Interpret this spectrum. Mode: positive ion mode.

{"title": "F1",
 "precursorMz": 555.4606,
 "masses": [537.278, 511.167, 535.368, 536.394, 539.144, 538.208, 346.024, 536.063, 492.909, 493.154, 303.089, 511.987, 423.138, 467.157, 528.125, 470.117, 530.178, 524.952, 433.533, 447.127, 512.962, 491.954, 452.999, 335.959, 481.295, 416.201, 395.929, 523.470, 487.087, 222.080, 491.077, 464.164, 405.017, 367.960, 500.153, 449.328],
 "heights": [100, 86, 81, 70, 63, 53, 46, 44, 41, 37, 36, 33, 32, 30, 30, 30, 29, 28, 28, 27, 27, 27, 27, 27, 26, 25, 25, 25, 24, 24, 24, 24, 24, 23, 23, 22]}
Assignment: Ion formula probably C33H63O6+. Some main peaks are unassigned, so the spectrum may be mixed. tR 425 s.

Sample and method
Source: Fungi
Mass spectrometer: amaZon X
Preparation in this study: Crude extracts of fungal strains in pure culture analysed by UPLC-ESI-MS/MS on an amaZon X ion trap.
Method: UPLC-ESI-MS/MS, amaZon X
Material: crude extract of pure fungal culture
Setting: root endosphere isolate
Project: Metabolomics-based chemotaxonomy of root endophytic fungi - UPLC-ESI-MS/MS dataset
Tags: Endophytes, Fungi
